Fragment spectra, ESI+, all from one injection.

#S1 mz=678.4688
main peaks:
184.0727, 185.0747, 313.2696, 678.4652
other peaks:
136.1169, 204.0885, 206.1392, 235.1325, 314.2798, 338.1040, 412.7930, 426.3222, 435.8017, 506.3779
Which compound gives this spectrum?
Ion formula probably C35H69NO9P+. Class: Glycerophospholipids. tR 8.2 min.
Peak assignments: 235.1325 C14H19O3+ | 678.4652 C35H69NO9P+ (precursor)

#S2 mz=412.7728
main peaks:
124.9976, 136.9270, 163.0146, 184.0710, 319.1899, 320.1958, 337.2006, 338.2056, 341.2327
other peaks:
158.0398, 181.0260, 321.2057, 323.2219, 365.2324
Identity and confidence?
Unknown. tR 8.3 min.

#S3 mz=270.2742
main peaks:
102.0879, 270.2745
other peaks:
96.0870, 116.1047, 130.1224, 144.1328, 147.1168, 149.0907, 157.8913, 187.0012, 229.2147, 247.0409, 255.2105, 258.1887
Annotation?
Unknown. tR 8.4 min.

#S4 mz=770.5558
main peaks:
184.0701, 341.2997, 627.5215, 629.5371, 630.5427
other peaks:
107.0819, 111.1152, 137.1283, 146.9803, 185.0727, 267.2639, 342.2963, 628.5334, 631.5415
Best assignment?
Losses from the precursor: C2H8NO4P to 629.5371. Fragments with one fitting formula: 111.1152 C8H15+. tR 8.4 min.

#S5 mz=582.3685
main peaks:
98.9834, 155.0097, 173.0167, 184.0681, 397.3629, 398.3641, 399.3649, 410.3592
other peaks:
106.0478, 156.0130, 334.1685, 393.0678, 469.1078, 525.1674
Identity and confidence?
Not annotated. tR 8.5 min.

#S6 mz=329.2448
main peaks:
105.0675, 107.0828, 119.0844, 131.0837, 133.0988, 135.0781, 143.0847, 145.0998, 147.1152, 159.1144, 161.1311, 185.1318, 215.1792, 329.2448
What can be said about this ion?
Ion formula probably C22H33O2+. Much of the strong signal is not assigned to this ion. tR 8.5 min.

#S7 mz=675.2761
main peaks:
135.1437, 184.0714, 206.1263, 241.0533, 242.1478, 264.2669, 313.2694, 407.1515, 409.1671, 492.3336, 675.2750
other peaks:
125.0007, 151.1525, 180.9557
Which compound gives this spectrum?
No annotation. tR 8.5 min.

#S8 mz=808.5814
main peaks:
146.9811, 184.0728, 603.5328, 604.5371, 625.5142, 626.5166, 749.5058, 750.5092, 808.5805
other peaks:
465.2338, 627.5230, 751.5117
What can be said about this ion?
The ion is C44H84NNaO8P+. Class: Glycerophospholipids. This scan alone may not settle the call. tR 8.6 min.
Peak assignments: 146.9811 C2H5NaO4P+ | 465.2338 C23H39NaO6P+ | 749.5058 C41H75NaO8P+ (C3H9N lost) | 808.5805 C44H84NNaO8P+ (precursor)

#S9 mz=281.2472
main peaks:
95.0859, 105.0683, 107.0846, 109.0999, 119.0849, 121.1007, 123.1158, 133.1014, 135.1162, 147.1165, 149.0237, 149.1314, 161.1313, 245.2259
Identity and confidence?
The ion is C18H33O2+. tR 8.7 min.
Peak assignments: 95.0859 C7H11+ | 105.0683 C8H9+ | 107.0846 C8H11+ | 109.0999 C8H13+ | 119.0849 C9H11+ | 121.1007 C9H13+ | 123.1158 C9H15+ | 133.1014 C10H13+ | 135.1162 C10H15+ | 147.1165 C11H15+ | 149.1314 C11H17+ | 245.2259 C18H29+ (2 H2O lost)

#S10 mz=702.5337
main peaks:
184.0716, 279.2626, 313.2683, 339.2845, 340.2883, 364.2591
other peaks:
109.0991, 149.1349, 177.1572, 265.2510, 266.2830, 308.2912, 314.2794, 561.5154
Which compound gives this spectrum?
Ion formula probably C35H76NO12+. This spectrum alone may not be enough to confirm it. Much of the strong signal is not assigned to this ion. tR 8.9 min.

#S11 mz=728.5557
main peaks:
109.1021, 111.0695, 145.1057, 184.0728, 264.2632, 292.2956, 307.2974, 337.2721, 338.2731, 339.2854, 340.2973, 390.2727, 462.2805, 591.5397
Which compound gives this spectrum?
Ion formula probably C41H79NO7P+. tR 9.0 min.

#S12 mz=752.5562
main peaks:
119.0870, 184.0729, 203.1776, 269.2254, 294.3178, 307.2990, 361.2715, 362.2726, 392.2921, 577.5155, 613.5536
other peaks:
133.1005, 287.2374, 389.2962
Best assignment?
Ion formula probably C43H79NO7P+. This scan alone may not settle the call. tR 9.1 min.
Peak assignments: 133.1005 C10H13+ | 203.1776 C15H23+ | 269.2254 C20H29+ | 287.2374 C20H31O+ | 307.2990 C21H39O+ | 361.2715 C23H37O3+ | 577.5155 C37H69O4+ | 613.5536 C41H73O3+

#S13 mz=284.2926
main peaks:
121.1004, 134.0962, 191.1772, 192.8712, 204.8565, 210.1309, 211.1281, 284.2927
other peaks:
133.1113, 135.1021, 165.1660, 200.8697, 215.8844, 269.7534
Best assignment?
Ion formula probably C18H38NO+. This scan alone may not settle the call. tR 9.2 min.

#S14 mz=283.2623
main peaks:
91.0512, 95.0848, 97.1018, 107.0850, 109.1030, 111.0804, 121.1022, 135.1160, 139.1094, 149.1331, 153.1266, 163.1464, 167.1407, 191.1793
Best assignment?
The ion is C18H35O2+. This scan alone may not settle the call. tR 9.4 min.

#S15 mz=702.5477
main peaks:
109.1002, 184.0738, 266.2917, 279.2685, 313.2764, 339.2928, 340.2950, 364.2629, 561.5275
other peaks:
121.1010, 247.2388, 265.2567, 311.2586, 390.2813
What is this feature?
The ion is C39H77NO7P+. tR 9.4 min.

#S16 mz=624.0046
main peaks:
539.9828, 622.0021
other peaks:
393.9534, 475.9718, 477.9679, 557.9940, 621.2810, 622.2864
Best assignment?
Reads as inorganic or metal-containing ion. tR 9.5 min.

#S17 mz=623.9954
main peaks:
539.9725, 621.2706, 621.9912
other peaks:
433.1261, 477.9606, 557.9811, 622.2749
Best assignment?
Reads as inorganic or metal-containing ion. tR 9.5 min.

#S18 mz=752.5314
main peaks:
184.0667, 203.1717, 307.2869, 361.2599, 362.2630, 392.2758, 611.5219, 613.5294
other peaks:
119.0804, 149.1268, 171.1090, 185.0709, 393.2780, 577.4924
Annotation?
Fragments with one fitting formula: 149.1268 C6H17N2O2+, 119.0804 C4H11N2O2+. tR 9.7 min.

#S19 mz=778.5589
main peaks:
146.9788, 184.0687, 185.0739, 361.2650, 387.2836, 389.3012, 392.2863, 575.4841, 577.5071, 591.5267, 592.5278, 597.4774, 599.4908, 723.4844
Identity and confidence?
Ion formula probably C41H81NO10P+. tR 9.8 min.

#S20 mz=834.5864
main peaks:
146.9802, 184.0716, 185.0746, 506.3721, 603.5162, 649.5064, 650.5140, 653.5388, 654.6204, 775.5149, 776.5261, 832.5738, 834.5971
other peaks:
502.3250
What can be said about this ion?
Losses from the precursor: C3H9N to 775.5149. tR 9.9 min.

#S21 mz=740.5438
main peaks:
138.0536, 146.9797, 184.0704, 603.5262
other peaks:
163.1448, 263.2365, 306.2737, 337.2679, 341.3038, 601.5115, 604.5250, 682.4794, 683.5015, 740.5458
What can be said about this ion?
No confident match or formula. tR 10.0 min.

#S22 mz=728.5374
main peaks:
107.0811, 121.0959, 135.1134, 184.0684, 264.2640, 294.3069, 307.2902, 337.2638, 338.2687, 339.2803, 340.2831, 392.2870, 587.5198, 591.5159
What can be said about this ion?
Losses from the precursor: C2H8NO4P to 587.5198. Fragments with one fitting formula: 121.0959 C4H13N2O2+. tR 10.0 min.

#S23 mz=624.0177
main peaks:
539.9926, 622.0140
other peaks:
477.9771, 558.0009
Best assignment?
Reads as inorganic or metal-containing ion. tR 10.0 min.

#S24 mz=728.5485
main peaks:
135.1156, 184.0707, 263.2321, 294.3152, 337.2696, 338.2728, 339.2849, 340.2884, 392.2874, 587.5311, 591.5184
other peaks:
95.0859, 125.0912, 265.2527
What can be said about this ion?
Losses from the precursor: C2H8NO4P to 587.5311. Fragments with one fitting formula: 135.1156 C10H15+, 95.0859 C7H11+. tR 10.0 min.

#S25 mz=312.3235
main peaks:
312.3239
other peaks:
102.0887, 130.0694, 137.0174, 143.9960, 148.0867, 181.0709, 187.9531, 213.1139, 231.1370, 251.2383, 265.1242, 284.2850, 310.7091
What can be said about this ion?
Ion formula probably C20H42NO+. This scan alone may not settle the call. tR 10.1 min.

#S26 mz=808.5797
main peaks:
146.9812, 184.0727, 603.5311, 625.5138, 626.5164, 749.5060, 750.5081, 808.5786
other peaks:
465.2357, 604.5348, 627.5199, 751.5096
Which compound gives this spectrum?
The ion is C44H84NNaO8P+. Class: Glycerophospholipids. tR 10.2 min.
Peak assignments: 146.9812 C2H5NaO4P+ | 465.2357 C23H39NaO6P+ | 749.5060 C41H75NaO8P+ (C3H9N lost) | 808.5786 C44H84NNaO8P+ (precursor)

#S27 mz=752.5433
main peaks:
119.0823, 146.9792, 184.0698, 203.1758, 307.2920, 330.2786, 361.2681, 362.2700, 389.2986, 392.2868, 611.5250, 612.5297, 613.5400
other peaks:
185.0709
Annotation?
Losses from the precursor: C2H8NO4P to 611.5250. tR 10.3 min.

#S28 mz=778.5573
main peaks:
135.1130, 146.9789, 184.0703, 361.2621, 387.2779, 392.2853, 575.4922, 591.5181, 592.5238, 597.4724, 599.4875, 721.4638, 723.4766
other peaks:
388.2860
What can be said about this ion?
Ion formula probably C41H81NO10P+. tR 10.3 min.

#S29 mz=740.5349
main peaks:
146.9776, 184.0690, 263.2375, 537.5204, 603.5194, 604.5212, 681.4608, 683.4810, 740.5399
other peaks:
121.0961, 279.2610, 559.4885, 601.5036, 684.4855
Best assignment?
Losses from the precursor: C3H9N to 681.4608. Fragments with one fitting formula: 121.0961 C4H13N2O2+. tR 10.3 min.

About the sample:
Species: Homo sapiens
MS platform: maXis
This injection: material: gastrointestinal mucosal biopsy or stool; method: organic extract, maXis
Project: Human dataset
Tags: Human, Gastrointestinal tract
